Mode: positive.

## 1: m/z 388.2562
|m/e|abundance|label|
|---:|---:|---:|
|115.0567|172||
|133.0868|1000|C6H13O3+|
|159.0835|158||
|177.1133|324|C8H17O4+|
|203.1095|108||
|221.1410|43||
|283.1797|36||
|327.2039|53|C14H31O8+ (loss of C2H7NO)|
|371.2297|200|C16H35O9+ (loss of NH3)|
Assignment: [M+NH4]+ of C16H34O9, probably Octaethylene glycol, OCCOCCOCCOCCOCCOCCOCCOCCO. Class: Organooxygen compounds. Confidence 0.89. Eluted at 2.4 min.
Possible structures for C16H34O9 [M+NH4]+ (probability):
- Octaethylene glycol, OCCOCCOCCOCCOCCOCCOCCOCCO 89%
- other 11%

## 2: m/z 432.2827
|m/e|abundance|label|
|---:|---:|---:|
|115.0568|206||
|131.0709|41|C6H11O3+|
|133.0868|1000|C6H13O3+|
|159.0834|190||
|177.1133|244|C8H17O4+|
|203.1098|112||
|221.1397|40|C10H21O5+|
|239.1508|21||
|371.2305|30||
|415.2565|103|C18H39O10+ (loss of NH3)|
Assignment: [M+NH4]+ of C18H38O10, probably Nonaethylene glycol, OCCOCCOCCOCCOCCOCCOCCOCCOCCO. Class: Organooxygen compounds. Confidence 0.89. Eluted at 2.4 min.
Possible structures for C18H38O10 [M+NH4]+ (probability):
- Nonaethylene glycol, OCCOCCOCCOCCOCCOCCOCCOCCOCCO 89%
- other 11%

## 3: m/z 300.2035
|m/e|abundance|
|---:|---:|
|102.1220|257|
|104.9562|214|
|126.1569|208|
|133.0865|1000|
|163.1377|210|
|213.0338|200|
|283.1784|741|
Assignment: Best ion formula, uncertain: C12H30NO7+. A better scan would help confirm this. Eluted at 2.5 min.

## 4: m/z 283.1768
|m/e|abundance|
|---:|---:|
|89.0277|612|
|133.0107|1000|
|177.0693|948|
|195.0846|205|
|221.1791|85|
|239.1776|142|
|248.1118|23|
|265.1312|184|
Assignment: Best ion formula, uncertain: C12H27O7+. A better scan would help confirm this. Much of the strong signal is not assigned to this ion. Eluted at 2.5 min.

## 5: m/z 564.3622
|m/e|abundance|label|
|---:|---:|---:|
|115.0572|231||
|124.9523|38||
|129.8897|40||
|131.0705|108|C6H11O3+|
|131.9115|41||
|133.0867|1000|C6H13O3+|
|159.0831|88||
|168.8842|43||
|177.1132|241|C8H17O4+|
|209.0756|42||
|243.2718|40||
|253.9687|48||
|351.4181|47||
|372.3813|48||
|423.0768|48||
|465.8940|48||
|485.4566|45||
|499.2945|46||
Assignment: [M+NH4]+ of C24H50O13, probably dodecaethylene glycol, OCCOCCOCCOCCOCCOCCOCCOCCOCCOCCOCCOCCO. Class: Organooxygen compounds. A better scan would help confirm this. Confidence 0.85. Eluted at 2.6 min.
Possible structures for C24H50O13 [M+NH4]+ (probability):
- dodecaethylene glycol, OCCOCCOCCOCCOCCOCCOCCOCCOCCOCCOCCOCCO 85%
- other 15%

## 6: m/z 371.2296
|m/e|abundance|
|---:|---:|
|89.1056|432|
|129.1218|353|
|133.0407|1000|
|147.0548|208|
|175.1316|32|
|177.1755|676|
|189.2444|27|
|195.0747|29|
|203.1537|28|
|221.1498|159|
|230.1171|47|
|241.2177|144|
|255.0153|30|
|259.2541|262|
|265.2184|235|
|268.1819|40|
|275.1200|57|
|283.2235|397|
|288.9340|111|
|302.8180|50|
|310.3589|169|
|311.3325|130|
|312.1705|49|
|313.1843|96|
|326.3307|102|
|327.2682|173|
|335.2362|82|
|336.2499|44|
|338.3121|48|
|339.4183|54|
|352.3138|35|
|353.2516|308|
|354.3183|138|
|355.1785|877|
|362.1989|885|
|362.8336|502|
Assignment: Ion formula C16H35O9+; adduct and structure open. A better scan would help confirm this. Much of the strong signal is not assigned to this ion. Eluted at 2.6 min.

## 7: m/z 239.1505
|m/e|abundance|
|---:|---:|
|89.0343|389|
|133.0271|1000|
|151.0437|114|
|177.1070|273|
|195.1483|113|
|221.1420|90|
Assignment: Ion formula C10H23O6+; adduct and structure open. A better scan would help confirm this. Much of the strong signal is not assigned to this ion. Eluted at 2.6 min.

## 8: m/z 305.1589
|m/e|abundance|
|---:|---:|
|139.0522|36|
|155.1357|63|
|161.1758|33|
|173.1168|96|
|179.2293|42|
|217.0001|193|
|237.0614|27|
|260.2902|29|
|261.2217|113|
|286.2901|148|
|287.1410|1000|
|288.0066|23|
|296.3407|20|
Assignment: Best ion formula, uncertain: C12H26NaO7+. Another ion of the same compound would help confirm this. Much of the strong signal is not assigned to this ion. Eluted at 2.7 min.

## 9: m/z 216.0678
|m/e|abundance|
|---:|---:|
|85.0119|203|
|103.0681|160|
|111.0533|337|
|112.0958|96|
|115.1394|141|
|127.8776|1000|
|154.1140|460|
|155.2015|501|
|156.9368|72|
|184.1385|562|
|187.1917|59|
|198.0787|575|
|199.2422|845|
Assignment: Best ion formula, uncertain: C7H15NNaO3S+. A better scan would help confirm this. Much of the strong signal is not assigned to this ion. Eluted at 2.7 min.

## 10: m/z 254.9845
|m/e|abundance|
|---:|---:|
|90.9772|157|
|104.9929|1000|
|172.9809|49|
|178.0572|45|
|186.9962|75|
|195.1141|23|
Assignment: Probably not a sample metabolite as such: salt cluster ion, C5H7O6Na4+. Confidence 0.97. Eluted at 2.7 min.

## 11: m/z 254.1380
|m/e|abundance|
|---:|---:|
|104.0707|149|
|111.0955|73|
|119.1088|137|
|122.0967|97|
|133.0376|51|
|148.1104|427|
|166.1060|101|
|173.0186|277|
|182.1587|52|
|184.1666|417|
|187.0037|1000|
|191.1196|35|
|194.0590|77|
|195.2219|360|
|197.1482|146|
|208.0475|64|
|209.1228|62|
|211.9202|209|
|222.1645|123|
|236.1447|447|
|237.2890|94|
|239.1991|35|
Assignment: Best ion formula, uncertain: C11H21NNaO4+. Another ion of the same compound would help confirm this. Much of the strong signal is not assigned to this ion. Eluted at 2.7 min.

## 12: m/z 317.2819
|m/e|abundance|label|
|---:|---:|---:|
|128.9543|27||
|256.2287|1000|C15H30NO2+ (loss of C2H7NO)|
|317.2818|228|C17H37N2O3+ precursor|
Assignment: Best ion formula, uncertain: C17H37N2O3+. A better scan would help confirm this. Confidence 0.66. Eluted at 2.8 min.
Possible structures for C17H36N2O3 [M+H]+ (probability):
- O=C(CCCCCCCCCCCO)NCCCNCCO (in silico) 5%
- CCCCCCCCCC(O)CC(=O)NCCCNCCO (in silico) 5%
- other 90%

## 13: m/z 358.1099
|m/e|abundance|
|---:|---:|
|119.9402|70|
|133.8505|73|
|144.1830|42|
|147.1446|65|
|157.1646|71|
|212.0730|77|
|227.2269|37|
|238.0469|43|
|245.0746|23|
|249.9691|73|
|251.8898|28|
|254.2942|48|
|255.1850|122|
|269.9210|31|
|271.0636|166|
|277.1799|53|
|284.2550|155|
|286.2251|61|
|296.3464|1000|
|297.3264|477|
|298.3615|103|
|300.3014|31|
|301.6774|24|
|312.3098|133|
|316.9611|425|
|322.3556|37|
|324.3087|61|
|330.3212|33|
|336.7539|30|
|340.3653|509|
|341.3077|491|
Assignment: Best ion formula, uncertain: C16H22Cl2N3O2+. A better scan would help confirm this. Much of the strong signal is not assigned to this ion. Eluted at 2.9 min.

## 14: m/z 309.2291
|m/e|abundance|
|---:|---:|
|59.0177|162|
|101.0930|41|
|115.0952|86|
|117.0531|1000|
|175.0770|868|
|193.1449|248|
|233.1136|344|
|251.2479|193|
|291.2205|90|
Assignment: Ion formula C15H33O6+; adduct and structure open. A better scan would help confirm this. Much of the strong signal is not assigned to this ion. Eluted at 3.0 min.

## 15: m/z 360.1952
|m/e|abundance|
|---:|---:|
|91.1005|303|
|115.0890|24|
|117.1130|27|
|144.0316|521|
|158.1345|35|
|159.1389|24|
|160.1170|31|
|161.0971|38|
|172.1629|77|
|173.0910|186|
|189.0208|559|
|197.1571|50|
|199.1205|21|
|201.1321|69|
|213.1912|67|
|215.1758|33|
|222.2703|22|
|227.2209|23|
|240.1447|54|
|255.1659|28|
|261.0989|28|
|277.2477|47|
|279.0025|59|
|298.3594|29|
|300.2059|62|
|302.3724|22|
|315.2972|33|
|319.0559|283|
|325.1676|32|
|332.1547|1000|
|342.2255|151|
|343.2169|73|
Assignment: Ion formula C20H22N7+; adduct and structure open. A better scan would help confirm this. Much of the strong signal is not assigned to this ion. Eluted at 3.0 min.

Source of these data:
Organism: Homo sapiens
MS platform: LTQ Orbitrap Velos
Strain: HEK293T
Treatment: viral protein NSP8 plasmid
Material: cells
Time: 48 h
Project: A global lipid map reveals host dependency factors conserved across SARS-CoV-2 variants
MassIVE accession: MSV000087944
